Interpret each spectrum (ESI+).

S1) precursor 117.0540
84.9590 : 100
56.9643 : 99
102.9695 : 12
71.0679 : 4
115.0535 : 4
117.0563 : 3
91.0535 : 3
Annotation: Tentative composition C5H9O3+. This spectrum alone may not be enough to confirm it. Some main peaks are unassigned, so the spectrum may be mixed. Observed at 3.7 min.

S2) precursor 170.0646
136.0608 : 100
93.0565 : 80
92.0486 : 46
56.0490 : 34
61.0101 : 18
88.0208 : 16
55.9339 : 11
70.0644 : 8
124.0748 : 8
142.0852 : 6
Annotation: Low-mass fragments fit 136.0608 C5H6N5+, 70.0644 C4H8N+, 56.0490 C3H6N+. Commonly read as 136.0608 (protonated adenine), though other structures fit. No confident formula. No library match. Observed at 3.6 min.

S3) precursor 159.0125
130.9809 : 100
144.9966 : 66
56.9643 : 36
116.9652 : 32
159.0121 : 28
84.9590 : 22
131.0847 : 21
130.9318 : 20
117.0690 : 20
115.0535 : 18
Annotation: Mass differences fit C2H4 to 130.9809, C3H6 to 116.9652. No confident formula. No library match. Observed at 3.7 min.

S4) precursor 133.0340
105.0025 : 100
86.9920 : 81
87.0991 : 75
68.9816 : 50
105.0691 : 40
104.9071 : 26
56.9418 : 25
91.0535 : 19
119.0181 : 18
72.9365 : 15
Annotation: Likely magnesium adduct ion: MgC3H9O4+. Observed at 3.7 min.

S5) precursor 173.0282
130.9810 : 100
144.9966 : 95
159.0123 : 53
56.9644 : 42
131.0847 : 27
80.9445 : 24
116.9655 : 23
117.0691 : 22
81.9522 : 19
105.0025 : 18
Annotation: Likely inorganic or metal-containing ion. A better scan would help confirm this. Observed at 3.6 min.

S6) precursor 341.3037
91.0565 : 100
73.0461 : 75
57.0694 : 67 <C4H9+>
71.0849 : 46 <C5H11+>
341.3041 : 42 <C21H41O3+ (precursor)>
85.1004 : 23 <C6H13+>
57.0330 : 20 <C3H5O+>
95.0847 : 19 <C7H11+>
81.0691 : 12 <C6H9+>
324.9857 : 11
Annotation: Ion formula C21H41O3+; adduct and structure open. Observed at 3.7 min.

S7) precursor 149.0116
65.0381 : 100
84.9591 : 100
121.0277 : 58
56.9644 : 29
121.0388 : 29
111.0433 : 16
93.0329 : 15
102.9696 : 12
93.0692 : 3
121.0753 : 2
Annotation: Mass differences fit C2H6O to 102.9696. No confident formula. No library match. Observed at 3.7 min.

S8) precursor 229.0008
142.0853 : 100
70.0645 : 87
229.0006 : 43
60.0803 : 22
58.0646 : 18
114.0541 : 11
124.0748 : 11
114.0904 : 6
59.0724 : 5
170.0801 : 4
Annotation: No confident formula. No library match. Observed at 3.7 min.

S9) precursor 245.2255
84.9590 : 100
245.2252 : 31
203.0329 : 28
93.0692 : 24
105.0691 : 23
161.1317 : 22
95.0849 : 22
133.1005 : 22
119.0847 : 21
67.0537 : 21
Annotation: Low-mass fragments fit 161.1317 C12H17+, 133.1005 C10H13+, 119.0847 C9H11+, 105.0691 C8H9+, 95.0849 C7H11+, 93.0692 C7H9+, 67.0537 C5H7+. No confident formula. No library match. Observed at 3.6 min.

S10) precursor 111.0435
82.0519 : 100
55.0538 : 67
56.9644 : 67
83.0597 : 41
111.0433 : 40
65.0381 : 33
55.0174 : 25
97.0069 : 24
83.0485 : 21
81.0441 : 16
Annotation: Ion C6H7O2+, likely [M+H]+ of C6H6O2; structure open. Observed at 3.6 min.

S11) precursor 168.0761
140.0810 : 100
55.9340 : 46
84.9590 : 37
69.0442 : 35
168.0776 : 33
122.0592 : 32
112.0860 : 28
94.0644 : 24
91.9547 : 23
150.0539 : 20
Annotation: Tentative composition C7H10N3O2+. A better scan would help confirm this. Observed at 3.5 min.

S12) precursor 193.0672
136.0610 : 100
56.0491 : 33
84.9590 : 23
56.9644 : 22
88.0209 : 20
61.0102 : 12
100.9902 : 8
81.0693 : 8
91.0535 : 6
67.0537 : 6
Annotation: Low-mass fragments fit 91.0535 C7H7+, 81.0693 C6H9+, 67.0537 C5H7+, 56.0491 C3H6N+. No confident formula. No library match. Observed at 3.6 min.

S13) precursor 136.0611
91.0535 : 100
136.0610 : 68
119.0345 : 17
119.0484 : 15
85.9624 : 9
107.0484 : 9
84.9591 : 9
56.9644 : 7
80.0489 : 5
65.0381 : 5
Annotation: Ion formula C5H6N5+; adduct and structure open. Observed at 3.6 min.

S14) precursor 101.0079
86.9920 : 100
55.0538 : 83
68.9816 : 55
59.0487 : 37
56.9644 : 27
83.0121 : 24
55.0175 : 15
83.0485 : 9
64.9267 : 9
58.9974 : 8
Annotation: Mass differences fit CH4O to 68.9816. No confident formula. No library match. Observed at 3.5 min.

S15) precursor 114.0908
68.0489 : 100 <C4H6N+ (loss of C2H6O)>
114.0905 : 85 <C6H12NO+ (precursor)>
86.0705 : 38
97.0107 : 24
72.0438 : 22 <C3H6NO+ (loss of C3H6)>
71.0316 : 21
70.0645 : 21 <C4H8N+ (loss of C2H4O)>
86.0594 : 20 <C4H8NO+ (loss of C2H4)>
69.0693 : 15 <C5H9+ (loss of CH3NO)>
55.0174 : 15 <C3H3O+ (loss of C3H9N)>
Annotation: Ion C6H12NO+, likely [M+H]+ of C6H11NO; structure open. Observed at 3.6 min.
Ranked candidates for C6H11NO [M+H]+: Caprolactam, OC1=NCCCCC1 (0.16); 2-imino-4-methylpentanal, CC(C)CC(=N)C=O (0.05); 2-iminohexanal, CCCCC(=N)C=O (0.05); other (0.74)

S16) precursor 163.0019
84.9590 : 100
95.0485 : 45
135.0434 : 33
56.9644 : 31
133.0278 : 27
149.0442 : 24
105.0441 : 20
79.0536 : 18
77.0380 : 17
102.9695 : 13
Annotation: Likely calcium adduct ion: CaC2H7N2O4+. Observed at 3.7 min.

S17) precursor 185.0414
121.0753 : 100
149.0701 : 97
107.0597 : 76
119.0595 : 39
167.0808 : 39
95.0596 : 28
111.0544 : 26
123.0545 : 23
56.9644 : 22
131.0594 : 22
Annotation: Tentative composition C6H10NaO5+. Another ion of the same compound would help confirm this. Some main peaks are unassigned, so the spectrum may be mixed. Observed at 3.6 min.

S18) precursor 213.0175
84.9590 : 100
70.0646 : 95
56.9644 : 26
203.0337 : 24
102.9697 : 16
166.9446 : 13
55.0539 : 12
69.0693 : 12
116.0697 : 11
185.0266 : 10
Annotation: Low-mass fragments fit 55.0539 C4H7+. No confident formula. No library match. Observed at 3.6 min.

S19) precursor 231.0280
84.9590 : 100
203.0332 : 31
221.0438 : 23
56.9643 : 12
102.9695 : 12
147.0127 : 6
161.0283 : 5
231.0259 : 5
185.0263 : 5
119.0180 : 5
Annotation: Likely calcium adduct ion: CaC6H11N2O5+. Observed at 3.6 min.

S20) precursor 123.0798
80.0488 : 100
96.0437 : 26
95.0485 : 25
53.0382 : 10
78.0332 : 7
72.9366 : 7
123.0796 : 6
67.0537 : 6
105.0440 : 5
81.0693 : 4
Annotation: Ion formula C8H11O+; adduct and structure open. A better scan would help confirm this. Observed at 3.6 min.

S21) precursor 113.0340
70.0282 : 100 <C3H4NO+ (loss of HNCO)>
113.0337 : 83 <C4H5N2O2+ (precursor)>
96.0072 : 62 <C4H2NO2+ (loss of NH3)>
95.0233 : 8 <C4H3N2O+ (loss of H2O)>
68.0125 : 6 <C3H2NO+ (loss of CH3NO)>
62.9286 : 6
67.0537 : 6
56.9644 : 4
53.0018 : 3
Annotation: Tentatively Uracil, O=c1cc[nH]c(=O)[nH]1 (C4H4N2O2, [M+H]+). Observed at 3.6 min.
Ranked candidates for C4H4N2O2 [M+H]+: Uracil, O=c1cc[nH]c(=O)[nH]1 (0.61); other (0.39)

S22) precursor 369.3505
91.0565 : 100
285.0083 : 75
73.0461 : 52
147.1158 : 52 <C11H15+>
81.0691 : 41 <C6H9+>
95.0846 : 40 <C7H11+>
109.1002 : 38 <C8H13+>
161.1313 : 33 <C12H17+>
148.1192 : 32
135.1158 : 31 <C10H15+>
Annotation: Ion formula C27H45+; adduct and structure open. A better scan would help confirm this. Observed at 3.6 min.
Ranked candidates: Cholestan-3-One, CC(C)CCCC(C)C1CCC2C3CCC4CC(=O)CCC4(C)C3CCC12C as [M+H-H2O]+ (0.16); 5-beta-cholestan-3-beta,6-beta-diol, CC(C)CCCC(C)C1CCC2C3CC(O)C4CC(O)CCC4(C)C3CCC12C as [M+H-2H2O]+ (0.06); 5beta-cholestane-3alpha,7alpha-diol, CC(C)CCCC(C)C1CCC2C3C(O)CC4CC(O)CCC4(C)C3CCC12C as [M+H-2H2O]+ (0.06); 5alpha-Hydroxycholesterol, CC(C)CCCC(C)C1CCC2C3CCC4(O)CC(O)CCC4(C)C3CCC12C as [M+H-2H2O]+ (0.05); CC(C)CCCC(C)C1CCC2C3CCC4CC(O)CC(O)C4(C)C3CCC12C as [M+H-2H2O]+ (0.05); other (0.62)

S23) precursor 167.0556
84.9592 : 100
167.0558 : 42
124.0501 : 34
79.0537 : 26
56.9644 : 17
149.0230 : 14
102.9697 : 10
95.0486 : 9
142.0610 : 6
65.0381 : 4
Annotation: Tentative composition C6H7N4O2+. This spectrum alone may not be enough to confirm it. Some main peaks are unassigned, so the spectrum may be mixed. Observed at 3.5 min.

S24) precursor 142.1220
70.0646 : 100 <C4H8N+ (loss of C4H8O)>
96.0801 : 57 <C6H10N+ (loss of C2H6O)>
114.0905 : 46 <C6H12NO+ (loss of C2H4)>
86.0593 : 38 <C4H8NO+ (loss of C4H8)>
68.0490 : 37 <C4H6N+ (loss of C4H10O)>
84.0801 : 32 <C5H10N+ (loss of C3H6O)>
58.0647 : 27 <C3H8N+ (loss of C5H8O)>
142.1220 : 26 <C8H16NO+ (precursor)>
82.0645 : 22 <C5H8N+ (loss of C3H8O)>
55.0539 : 19 <C4H7+ (loss of C4H9NO)>
Annotation: Ion C8H16NO+, likely [M+H]+ of C8H15NO; structure open. Observed at 3.6 min.

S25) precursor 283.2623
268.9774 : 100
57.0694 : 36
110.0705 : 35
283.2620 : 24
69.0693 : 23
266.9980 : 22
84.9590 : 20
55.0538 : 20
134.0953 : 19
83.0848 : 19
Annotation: Ion formula C18H35O2+; adduct and structure open. Observed at 3.7 min.

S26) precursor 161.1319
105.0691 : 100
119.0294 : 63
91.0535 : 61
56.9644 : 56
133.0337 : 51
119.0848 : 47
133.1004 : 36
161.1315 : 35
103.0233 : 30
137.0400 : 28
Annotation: Ion formula C12H17+; adduct and structure open. Observed at 3.6 min.

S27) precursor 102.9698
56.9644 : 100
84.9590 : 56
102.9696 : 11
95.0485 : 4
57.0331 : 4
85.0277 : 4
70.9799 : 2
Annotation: Likely calcium adduct ion: CaCH3O3+. Observed at 3.7 min.

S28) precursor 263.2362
98.9746 : 100
69.0693 : 62 <C5H9+>
55.0538 : 55 <C4H7+>
81.0693 : 51 <C6H9+>
95.0848 : 49 <C7H11+>
67.0537 : 42 <C5H7+>
158.9955 : 36
84.9591 : 35
116.9851 : 34
97.1005 : 33 <C7H13+>
Annotation: Ion formula C18H31O+; adduct and structure open. Observed at 3.6 min.
Ranked candidates for C18H34O3 [M+H-2H2O]+: octadec-9-eneperoxoic acid, CCCCCCCCC=CCCCCCCCC(=O)OO (0.20); other (0.80)

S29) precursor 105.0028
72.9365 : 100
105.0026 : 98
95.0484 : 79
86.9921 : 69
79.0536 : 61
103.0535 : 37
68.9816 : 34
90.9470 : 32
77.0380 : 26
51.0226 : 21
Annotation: Mass differences fit H2O to 86.9921, 2 H2O to 68.9816. No confident formula. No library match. Observed at 3.5 min.

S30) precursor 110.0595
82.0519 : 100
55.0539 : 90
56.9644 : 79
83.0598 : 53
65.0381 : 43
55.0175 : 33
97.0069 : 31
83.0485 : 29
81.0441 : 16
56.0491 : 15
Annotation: Ion formula C6H8NO+; adduct and structure open. A better scan would help confirm this. Some main peaks are unassigned, so the spectrum may be mixed. Observed at 3.6 min.

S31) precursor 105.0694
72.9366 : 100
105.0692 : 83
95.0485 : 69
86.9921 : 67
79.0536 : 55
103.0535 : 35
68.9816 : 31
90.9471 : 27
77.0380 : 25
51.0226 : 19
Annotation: Tentative composition C8H9+. Observed at 3.6 min.

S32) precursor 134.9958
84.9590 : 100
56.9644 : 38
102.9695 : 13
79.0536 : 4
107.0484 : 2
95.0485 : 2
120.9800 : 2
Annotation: Likely calcium adduct ion: CaC2H7O4+. Observed at 3.7 min.

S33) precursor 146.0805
100.0749 : 100 <C5H10NO+ (loss of CH2O2)>
82.0645 : 81 <C5H8N+ (loss of CH2O2 + H2O)>
118.0644 : 79
100.0466 : 66
91.0535 : 54
146.0804 : 47 <C6H12NO3+ (precursor)>
100.0208 : 45
55.0538 : 41 <C4H7+ (loss of C2H5NO3)>
83.0485 : 39 <C5H7O+ (loss of CH5NO2)>
81.0328 : 38 <C5H5O+ (loss of CH7NO2)>
Annotation: Tentative composition C6H12NO3+. Observed at 3.6 min.

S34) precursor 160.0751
118.0643 : 100 <C8H8N+ (loss of C2H2O)>
132.0799 : 43 <C9H10N+ (loss of CO)>
160.0747 : 35 <C10H10NO+ (precursor)>
117.0565 : 34 <C8H7N+•>
130.0642 : 34 <C9H8N+ (loss of CH2O)>
114.0906 : 21
131.0719 : 14 <C9H9N+•>
115.0534 : 12 <C9H7+ (loss of CH3NO)>
91.0535 : 12 <C7H7+ (loss of C3H3NO)>
72.0801 : 9
Annotation: Likely Indole-3-acetaldehyde, O=CCc1c[nH]c2ccccc12 or a close isomer (C10H9NO, [M+H]+). Likely class: Indoles and derivatives. Observed at 3.5 min.
Ranked candidates for C10H9NO [M+H]+: Indole-3-acetaldehyde, O=CCc1c[nH]c2ccccc12 (0.39); other (0.61)

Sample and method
Sample origin: Homo sapiens
MS platform: Orbitrap Fusion Lumos
Group: suite 2 material C
Extract: cold ethanol protein precipitation
Method: C18 HSS T3, positive mode
Material: plasma (NIST RM 8231 suite)
Dataset: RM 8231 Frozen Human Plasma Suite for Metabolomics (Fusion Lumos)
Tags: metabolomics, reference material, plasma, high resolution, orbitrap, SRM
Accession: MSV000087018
